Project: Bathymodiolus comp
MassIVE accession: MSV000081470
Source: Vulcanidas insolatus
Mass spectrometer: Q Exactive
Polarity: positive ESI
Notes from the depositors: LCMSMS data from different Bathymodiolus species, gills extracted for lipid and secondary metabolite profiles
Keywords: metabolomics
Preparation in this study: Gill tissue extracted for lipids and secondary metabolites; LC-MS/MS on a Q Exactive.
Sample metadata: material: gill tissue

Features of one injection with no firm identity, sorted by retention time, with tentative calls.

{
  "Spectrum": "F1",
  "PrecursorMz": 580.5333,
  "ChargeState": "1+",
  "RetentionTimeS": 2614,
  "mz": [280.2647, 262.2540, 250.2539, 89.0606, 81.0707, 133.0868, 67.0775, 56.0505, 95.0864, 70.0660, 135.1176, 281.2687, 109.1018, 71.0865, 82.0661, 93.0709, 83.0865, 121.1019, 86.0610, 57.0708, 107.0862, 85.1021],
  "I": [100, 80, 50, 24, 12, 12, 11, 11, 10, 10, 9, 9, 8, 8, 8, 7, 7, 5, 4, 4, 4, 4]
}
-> Low-mass fragments fit 135.1176 C10H15+, 133.0868 C6H13O3+, 109.1018 C8H13+, 81.0707 C6H9+. No confident formula. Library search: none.

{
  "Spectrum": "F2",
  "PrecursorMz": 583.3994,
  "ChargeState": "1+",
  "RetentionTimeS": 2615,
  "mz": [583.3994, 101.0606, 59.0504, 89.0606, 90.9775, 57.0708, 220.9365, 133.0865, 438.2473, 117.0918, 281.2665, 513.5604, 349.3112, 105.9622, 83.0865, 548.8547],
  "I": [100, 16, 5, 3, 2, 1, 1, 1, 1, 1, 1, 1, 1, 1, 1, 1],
  "assignment": ["C34H56NaO6+ (precursor)", "C5H9O2+", "", "", "", "C4H9+", "", "", "", "C6H13O2+", "", "", "C23H41O2+", "", "C6H11+", ""]
}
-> Ion formula probably C34H56NaO6+. Another ion of the same compound would help confirm this. (p = 0.53)

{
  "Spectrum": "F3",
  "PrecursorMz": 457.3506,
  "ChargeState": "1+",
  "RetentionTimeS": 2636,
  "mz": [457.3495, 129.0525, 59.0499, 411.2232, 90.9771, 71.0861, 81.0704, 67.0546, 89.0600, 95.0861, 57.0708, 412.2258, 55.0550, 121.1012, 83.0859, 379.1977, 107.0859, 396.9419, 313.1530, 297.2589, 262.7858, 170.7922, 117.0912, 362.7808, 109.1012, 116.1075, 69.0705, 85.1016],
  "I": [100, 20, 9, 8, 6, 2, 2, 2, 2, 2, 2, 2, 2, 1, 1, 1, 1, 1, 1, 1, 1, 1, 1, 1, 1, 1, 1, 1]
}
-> Low-mass fragments fit 121.1012 C9H13+, 107.0859 C8H11+, 95.0861 C7H11+, 89.0600 C4H9O2+, 83.0859 C6H11+, 81.0704 C6H9+, 71.0861 C5H11+, 67.0546 C5H7+, 59.0499 C3H7O+. No confident formula. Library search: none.

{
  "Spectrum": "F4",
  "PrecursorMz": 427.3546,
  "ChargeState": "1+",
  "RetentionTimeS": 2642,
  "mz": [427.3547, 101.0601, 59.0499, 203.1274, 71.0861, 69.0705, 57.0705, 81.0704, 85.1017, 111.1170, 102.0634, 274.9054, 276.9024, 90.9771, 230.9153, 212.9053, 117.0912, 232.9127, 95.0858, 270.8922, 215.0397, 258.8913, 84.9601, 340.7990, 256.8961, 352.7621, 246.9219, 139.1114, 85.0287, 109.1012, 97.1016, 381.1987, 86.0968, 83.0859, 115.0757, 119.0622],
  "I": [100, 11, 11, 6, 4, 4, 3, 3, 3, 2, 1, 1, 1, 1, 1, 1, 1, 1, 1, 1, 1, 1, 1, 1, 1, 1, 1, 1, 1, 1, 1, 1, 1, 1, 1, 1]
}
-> Low-mass fragments fit 117.0912 C6H13O2+, 115.0757 C6H11O2+, 111.1170 C8H15+, 109.1012 C8H13+, 101.0601 C5H9O2+, 97.1016 C7H13+, 95.0858 C7H11+, 86.0968 C5H12N+, 85.1017 C6H13+, 85.0287 C4H5O2+, 83.0859 C6H11+, 81.0704 C6H9+, 71.0861 C5H11+, 69.0705 C5H9+, 57.0705 C4H9+. No confident formula. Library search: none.

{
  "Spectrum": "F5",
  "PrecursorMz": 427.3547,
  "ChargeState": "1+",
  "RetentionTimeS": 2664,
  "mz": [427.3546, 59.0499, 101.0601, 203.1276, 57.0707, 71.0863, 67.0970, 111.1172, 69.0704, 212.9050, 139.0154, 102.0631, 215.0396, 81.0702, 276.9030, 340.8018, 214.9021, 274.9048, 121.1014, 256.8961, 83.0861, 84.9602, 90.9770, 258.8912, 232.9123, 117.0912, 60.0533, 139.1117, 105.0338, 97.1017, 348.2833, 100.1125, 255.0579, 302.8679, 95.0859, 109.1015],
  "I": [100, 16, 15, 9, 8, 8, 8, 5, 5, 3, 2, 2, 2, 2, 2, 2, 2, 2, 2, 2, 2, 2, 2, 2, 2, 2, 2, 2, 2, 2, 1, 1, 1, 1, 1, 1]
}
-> Low-mass fragments fit 139.1117 C9H15O+, 121.1014 C9H13+, 117.0912 C6H13O2+, 111.1172 C8H15+, 109.1015 C8H13+, 101.0601 C5H9O2+, 100.1125 C6H14N+, 97.1017 C7H13+, 95.0859 C7H11+, 83.0861 C6H11+, 81.0702 C6H9+, 71.0863 C5H11+, 69.0704 C5H9+. No confident formula. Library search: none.

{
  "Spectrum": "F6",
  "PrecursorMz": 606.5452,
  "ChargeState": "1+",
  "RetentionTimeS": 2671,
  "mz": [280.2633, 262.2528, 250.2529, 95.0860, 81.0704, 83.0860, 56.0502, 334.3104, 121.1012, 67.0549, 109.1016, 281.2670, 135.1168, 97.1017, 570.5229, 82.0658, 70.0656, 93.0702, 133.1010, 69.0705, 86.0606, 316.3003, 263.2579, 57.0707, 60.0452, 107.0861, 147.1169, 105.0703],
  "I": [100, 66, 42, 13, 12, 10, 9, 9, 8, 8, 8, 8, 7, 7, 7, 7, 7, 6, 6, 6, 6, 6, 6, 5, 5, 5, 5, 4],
  "assignment": ["", "C18H32N+", "C17H32N+", "C7H11+", "C6H9+", "C6H11+", "C3H6N+", "C22H40NO+", "C9H13+", "C5H7+", "C8H13+", "", "C10H15+", "C7H13+", "", "C5H8N+", "C4H8N+", "C7H9+", "C10H13+", "C5H9+", "C4H8NO+", "C22H38N+", "", "C4H9+", "C2H6NO+", "C8H11+", "C11H15+", "C8H9+"]
}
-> Composition C38H72NO4+; not identified further. (p = 1.00)

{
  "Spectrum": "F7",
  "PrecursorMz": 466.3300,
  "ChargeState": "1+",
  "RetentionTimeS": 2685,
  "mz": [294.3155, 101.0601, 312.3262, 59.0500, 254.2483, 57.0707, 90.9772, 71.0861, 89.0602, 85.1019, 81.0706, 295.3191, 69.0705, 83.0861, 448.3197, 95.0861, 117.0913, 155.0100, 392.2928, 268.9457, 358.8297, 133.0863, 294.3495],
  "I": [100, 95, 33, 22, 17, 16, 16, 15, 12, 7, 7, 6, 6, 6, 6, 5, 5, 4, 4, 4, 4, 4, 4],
  "assignment": ["C20H40N+", "C5H9O2+", "C20H42NO+", "C3H7O+", "C16H32NO+", "C4H9+", "", "C5H11+", "", "C6H13+", "C6H9+", "", "C5H9+", "C6H11+", "C23H47NO5P+", "C7H11+", "C6H13O2+", "C3H8O5P+", "C20H43NO4P+", "", "", "", ""]
}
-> Likely formula C23H48NO6P ([M+H]+, ion C23H49NO6P+). (p = 0.92)

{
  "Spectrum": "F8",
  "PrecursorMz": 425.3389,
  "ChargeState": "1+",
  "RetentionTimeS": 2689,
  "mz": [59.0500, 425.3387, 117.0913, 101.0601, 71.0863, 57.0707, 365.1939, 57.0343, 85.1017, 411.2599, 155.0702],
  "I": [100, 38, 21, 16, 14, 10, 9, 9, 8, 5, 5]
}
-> Low-mass fragments fit 117.0913 C6H13O2+, 101.0601 C5H9O2+, 85.1017 C6H13+, 71.0863 C5H11+. No confident formula. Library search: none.

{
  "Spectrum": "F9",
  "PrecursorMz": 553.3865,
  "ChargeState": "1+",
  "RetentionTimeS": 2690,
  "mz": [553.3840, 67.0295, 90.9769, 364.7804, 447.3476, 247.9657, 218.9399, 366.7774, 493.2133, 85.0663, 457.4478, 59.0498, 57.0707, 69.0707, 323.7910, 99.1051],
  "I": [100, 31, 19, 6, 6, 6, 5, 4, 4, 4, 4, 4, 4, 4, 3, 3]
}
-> Low-mass fragments fit 67.0295 C3H3N2+, 59.0498 C3H7O+. No confident formula. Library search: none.

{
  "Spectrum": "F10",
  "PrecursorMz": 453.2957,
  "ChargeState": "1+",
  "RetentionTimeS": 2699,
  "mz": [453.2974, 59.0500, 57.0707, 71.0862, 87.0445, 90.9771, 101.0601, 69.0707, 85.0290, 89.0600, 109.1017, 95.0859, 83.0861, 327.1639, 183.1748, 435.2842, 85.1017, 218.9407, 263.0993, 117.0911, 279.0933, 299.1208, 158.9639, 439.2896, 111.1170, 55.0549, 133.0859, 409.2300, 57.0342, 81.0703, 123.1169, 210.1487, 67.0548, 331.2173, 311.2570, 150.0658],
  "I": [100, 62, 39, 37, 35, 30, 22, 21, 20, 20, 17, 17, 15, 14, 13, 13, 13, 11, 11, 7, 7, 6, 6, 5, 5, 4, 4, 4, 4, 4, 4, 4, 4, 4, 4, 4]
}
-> Low-mass fragments fit 133.0859 C6H13O3+, 123.1169 C9H15+, 117.0911 C6H13O2+, 111.1170 C8H15+, 109.1017 C8H13+, 101.0601 C5H9O2+, 95.0859 C7H11+, 89.0600 C4H9O2+, 87.0445 C4H7O2+, 85.1017 C6H13+, 85.0290 C4H5O2+, 83.0861 C6H11+, 81.0703 C6H9+, 71.0862 C5H11+, 67.0548 C5H7+, 57.0342 C3H5O+, 55.0549 C4H7+. No confident formula. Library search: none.

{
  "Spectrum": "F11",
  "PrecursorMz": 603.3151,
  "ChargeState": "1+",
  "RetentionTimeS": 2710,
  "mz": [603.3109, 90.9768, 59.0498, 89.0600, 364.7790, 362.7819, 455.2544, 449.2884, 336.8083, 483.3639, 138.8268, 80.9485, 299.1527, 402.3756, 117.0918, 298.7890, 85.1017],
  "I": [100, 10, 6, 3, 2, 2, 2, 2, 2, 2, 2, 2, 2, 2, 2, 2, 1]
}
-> Low-mass fragments fit 117.0918 C6H13O2+, 89.0600 C4H9O2+, 85.1017 C6H13+, 59.0498 C3H7O+. No confident formula. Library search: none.

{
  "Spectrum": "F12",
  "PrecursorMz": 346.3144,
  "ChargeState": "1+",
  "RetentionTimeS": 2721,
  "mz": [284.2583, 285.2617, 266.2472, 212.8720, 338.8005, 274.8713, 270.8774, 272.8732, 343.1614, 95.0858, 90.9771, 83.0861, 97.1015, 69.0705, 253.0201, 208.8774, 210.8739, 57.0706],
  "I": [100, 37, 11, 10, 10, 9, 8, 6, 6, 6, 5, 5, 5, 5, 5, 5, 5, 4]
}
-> Low-mass fragments fit 95.0858 C7H11+, 83.0861 C6H11+. No confident formula. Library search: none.

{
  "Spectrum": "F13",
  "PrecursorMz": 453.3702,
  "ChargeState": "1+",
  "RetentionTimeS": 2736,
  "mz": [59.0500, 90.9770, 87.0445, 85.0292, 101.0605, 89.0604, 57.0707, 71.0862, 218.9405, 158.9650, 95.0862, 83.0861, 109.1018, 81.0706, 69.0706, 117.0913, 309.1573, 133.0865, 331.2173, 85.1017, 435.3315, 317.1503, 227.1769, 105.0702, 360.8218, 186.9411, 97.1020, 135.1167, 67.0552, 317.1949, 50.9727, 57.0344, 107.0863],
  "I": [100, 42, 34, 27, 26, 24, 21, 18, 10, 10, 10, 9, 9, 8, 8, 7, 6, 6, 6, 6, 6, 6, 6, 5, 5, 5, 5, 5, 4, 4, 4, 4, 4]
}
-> Low-mass fragments fit 133.0865 C6H13O3+, 117.0913 C6H13O2+, 109.1018 C8H13+, 105.0702 C8H9+, 101.0605 C5H9O2+, 95.0862 C7H11+, 89.0604 C4H9O2+, 87.0445 C4H7O2+, 85.1017 C6H13+, 85.0292 C4H5O2+, 83.0861 C6H11+, 81.0706 C6H9+, 71.0862 C5H11+, 69.0706 C5H9+. No confident formula. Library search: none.

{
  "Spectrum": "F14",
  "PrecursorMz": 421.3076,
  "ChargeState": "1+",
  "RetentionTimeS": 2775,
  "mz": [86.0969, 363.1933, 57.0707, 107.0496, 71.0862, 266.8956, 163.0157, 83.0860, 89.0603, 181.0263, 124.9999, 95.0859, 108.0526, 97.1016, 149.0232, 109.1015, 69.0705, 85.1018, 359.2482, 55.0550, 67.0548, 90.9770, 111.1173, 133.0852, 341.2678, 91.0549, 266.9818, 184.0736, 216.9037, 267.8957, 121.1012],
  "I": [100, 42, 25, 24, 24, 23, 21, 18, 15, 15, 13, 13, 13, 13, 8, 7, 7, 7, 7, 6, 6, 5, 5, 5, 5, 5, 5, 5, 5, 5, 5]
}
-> Low-mass fragments fit 111.1173 C8H15+, 109.1015 C8H13+, 107.0496 C7H7O+, 97.1016 C7H13+, 95.0859 C7H11+, 91.0549 C7H7+, 89.0603 C4H9O2+, 86.0969 C5H12N+, 85.1018 C6H13+, 83.0860 C6H11+, 71.0862 C5H11+, 69.0705 C5H9+, 67.0548 C5H7+. No confident formula. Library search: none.

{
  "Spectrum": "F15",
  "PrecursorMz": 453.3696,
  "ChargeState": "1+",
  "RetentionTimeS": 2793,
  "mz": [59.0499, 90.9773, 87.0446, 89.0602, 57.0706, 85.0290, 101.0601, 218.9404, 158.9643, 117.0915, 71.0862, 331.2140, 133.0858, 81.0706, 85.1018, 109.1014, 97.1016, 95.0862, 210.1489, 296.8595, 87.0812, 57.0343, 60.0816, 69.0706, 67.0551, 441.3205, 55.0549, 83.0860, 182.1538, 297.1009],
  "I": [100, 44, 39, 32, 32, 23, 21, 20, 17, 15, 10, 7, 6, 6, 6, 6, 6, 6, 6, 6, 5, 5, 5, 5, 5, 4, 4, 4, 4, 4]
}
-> Low-mass fragments fit 117.0915 C6H13O2+, 109.1014 C8H13+, 101.0601 C5H9O2+, 97.1016 C7H13+, 95.0862 C7H11+, 89.0602 C4H9O2+, 87.0812 C5H11O+, 87.0446 C4H7O2+, 85.1018 C6H13+, 85.0290 C4H5O2+, 81.0706 C6H9+, 71.0862 C5H11+. No confident formula. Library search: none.

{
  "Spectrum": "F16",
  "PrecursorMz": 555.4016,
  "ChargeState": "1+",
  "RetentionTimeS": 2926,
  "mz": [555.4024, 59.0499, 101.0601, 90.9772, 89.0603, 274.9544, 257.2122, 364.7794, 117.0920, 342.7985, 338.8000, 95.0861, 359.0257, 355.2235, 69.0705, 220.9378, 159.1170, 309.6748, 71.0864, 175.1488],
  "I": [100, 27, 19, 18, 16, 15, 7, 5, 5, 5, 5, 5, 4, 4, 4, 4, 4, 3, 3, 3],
  "assignment": ["C33H56NaO5+ (precursor)", "C3H7O+", "C5H9O2+", "", "", "", "C15H29O3+", "", "C6H13O2+", "", "", "C7H11+", "", "", "C5H9+", "", "C12H15+", "", "C5H11+", "C13H19+"]
}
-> Ion formula probably C33H56NaO5+.
